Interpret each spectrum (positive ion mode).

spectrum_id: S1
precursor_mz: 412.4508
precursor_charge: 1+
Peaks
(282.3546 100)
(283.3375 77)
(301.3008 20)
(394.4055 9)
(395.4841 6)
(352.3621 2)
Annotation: Composition C27H58NO+; not identified further. This scan alone may not settle the call. Much of the strong signal is not assigned to this ion. tR 67.2 min.

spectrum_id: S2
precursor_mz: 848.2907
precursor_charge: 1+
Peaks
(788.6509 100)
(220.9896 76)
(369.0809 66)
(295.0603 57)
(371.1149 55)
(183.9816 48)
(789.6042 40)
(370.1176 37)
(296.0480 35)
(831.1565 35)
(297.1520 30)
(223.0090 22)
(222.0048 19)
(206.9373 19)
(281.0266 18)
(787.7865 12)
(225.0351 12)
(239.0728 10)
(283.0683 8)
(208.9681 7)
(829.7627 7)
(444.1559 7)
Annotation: Likely siloxane background ion. This scan alone may not settle the call. tR 66.8 min.

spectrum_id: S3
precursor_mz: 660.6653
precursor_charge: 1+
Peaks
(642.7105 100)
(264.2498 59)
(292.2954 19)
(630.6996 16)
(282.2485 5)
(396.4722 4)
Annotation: Ion formula probably C44H86NO2+. Much of the strong signal is not assigned to this ion. tR 67.3 min.

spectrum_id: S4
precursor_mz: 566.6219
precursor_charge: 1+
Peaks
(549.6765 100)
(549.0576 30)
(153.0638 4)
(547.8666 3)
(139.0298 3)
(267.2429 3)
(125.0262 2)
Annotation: Ion formula probably C38H80NO+. This scan alone may not settle the call. Much of the strong signal is not assigned to this ion. tR 67.8 min.

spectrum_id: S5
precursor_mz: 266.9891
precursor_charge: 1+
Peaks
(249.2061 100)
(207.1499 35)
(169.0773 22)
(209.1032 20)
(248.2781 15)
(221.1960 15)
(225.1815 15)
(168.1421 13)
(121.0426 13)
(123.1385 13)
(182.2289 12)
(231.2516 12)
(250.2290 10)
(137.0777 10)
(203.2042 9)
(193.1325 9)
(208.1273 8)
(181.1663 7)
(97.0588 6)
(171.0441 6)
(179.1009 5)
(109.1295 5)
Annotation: Likely inorganic or metal-containing ion. This scan alone may not settle the call. tR 67.6 min.

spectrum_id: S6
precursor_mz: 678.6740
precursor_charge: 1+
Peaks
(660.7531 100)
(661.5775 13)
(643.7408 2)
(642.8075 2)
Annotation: Ion formula probably C44H88NO3+. This scan alone may not settle the call. Much of the strong signal is not assigned to this ion. tR 67.3 min.

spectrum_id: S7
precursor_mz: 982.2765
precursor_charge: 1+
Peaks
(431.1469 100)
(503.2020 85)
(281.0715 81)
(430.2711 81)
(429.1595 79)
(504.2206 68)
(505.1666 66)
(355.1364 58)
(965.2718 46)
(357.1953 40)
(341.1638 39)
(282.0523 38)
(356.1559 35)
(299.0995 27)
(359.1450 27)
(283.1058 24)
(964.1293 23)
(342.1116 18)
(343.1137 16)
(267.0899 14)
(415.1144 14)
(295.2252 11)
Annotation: Likely siloxane background ion. This scan alone may not settle the call. tR 67.7 min.

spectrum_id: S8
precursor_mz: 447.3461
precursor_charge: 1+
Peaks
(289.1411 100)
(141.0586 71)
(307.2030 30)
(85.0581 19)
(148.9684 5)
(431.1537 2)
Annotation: Ion formula probably C28H47O4+. This scan alone may not settle the call. Much of the strong signal is not assigned to this ion. tR 67.8 min.

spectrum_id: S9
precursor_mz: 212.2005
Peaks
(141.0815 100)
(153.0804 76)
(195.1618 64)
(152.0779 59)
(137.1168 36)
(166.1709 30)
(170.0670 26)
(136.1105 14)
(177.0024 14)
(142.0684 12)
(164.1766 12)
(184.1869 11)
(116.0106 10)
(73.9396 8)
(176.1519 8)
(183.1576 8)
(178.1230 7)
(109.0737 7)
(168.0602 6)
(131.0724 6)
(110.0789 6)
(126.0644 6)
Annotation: Ion formula probably C13H26NO+. Much of the strong signal is not assigned to this ion. tR 68.4 min.

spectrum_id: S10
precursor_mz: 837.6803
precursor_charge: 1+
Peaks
(654.6146 100)
(778.6069 36) [C44H86NNaO6P+]
(146.9818 11) [C2H5NaO4P+]
(184.0733 6)
(614.6220 3)
(837.6811 3) [precursor]
(632.6345 3)
Annotation: Likely the lipid SM 42:1;O2 (C47H95N2O6P, [M+Na]+). tR 67.8 min.

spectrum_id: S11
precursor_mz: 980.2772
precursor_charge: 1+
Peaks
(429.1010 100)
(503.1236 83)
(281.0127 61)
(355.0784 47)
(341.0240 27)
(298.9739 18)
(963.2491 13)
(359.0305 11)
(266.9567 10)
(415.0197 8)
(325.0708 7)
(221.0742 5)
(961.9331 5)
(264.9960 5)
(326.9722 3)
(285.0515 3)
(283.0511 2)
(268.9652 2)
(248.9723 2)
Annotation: Likely siloxane background ion. This scan alone may not settle the call. tR 67.7 min.

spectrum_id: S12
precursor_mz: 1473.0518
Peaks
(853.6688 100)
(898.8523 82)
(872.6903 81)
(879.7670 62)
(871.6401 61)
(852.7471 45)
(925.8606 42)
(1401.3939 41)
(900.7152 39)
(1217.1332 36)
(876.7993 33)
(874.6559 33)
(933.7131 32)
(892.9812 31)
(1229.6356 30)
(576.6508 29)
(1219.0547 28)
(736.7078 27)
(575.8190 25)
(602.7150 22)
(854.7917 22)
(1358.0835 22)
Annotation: Ion formula probably C81H152NO17P2+. Much of the strong signal is not assigned to this ion. tR 67.2 min.

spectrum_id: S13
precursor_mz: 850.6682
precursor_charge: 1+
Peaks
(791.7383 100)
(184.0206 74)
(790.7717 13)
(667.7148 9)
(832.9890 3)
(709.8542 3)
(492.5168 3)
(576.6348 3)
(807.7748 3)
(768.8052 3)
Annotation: Ion formula probably C50H93NO7P+. Much of the strong signal is not assigned to this ion. tR 67.4 min.

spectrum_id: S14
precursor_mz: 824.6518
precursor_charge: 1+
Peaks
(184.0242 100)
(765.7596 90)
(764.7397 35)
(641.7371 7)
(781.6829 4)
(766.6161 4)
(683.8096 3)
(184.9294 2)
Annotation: Ion formula probably C48H91NO7P+. Much of the strong signal is not assigned to this ion. tR 66.8 min.

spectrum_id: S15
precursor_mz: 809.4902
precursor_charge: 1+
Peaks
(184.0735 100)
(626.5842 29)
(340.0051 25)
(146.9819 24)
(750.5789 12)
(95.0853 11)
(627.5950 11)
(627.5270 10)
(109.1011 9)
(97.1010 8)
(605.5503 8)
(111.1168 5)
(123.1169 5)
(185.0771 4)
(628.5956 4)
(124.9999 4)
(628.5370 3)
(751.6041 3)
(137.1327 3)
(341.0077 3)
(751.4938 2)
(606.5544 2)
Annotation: Small ions: 123.1169 C9H15+, 111.1168 C8H15+, 109.1011 C8H13+, 97.1010 C7H13+, 95.0853 C7H11+. No confident formula. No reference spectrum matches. tR 67.6 min.

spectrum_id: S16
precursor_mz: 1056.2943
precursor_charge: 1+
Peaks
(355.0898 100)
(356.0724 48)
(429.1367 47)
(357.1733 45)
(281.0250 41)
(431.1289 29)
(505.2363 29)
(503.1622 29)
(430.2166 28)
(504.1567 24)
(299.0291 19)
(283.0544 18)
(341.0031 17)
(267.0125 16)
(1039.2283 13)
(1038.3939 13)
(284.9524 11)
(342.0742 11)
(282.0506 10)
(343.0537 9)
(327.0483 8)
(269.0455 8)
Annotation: Likely siloxane background ion. This scan alone may not settle the call. tR 68.5 min.

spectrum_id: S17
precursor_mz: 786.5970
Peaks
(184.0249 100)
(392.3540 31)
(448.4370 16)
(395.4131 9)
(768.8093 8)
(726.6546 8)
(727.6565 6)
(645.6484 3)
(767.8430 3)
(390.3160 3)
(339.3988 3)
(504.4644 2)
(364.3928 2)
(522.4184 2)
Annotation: Ion formula probably C44H85NO8P+. This scan alone may not settle the call. tR 67.0 min.

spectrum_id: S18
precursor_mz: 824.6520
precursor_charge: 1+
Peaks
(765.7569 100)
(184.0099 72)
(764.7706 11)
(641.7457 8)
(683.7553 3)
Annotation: Ion formula probably C48H91NO7P+. This scan alone may not settle the call. Much of the strong signal is not assigned to this ion. tR 67.9 min.

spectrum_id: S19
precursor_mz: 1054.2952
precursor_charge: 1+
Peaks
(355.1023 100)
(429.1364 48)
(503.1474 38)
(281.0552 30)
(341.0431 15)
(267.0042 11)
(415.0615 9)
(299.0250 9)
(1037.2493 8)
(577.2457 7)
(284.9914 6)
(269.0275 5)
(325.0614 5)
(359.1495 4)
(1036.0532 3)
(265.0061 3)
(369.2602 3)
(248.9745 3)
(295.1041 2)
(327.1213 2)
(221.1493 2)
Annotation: Likely siloxane background ion. This scan alone may not settle the call. tR 68.5 min.

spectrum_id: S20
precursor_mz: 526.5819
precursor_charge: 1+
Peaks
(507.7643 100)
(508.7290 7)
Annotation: Likely inorganic or metal-containing ion. This scan alone may not settle the call. tR 67.8 min.

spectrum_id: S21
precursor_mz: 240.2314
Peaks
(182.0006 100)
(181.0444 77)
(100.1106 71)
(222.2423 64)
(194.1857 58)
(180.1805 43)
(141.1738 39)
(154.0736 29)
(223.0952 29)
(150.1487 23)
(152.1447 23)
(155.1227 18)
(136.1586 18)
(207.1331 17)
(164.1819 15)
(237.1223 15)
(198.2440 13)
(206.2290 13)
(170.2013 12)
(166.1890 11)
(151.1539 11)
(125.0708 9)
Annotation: No confident formula. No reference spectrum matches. tR 68.4 min.

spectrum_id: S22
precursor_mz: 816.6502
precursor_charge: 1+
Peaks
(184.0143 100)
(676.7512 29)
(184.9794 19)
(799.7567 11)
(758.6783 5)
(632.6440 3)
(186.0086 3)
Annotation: Ion formula probably C46H91NO8P+. This scan alone may not settle the call. tR 67.0 min.

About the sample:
Species: Homo sapiens
Instrument: LTQ Orbitrap Velos
Treatment: icMERS-CoV infection
Material: primary lung fibroblasts
Method: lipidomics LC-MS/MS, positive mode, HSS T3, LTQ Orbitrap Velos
Time: 48 h
Study: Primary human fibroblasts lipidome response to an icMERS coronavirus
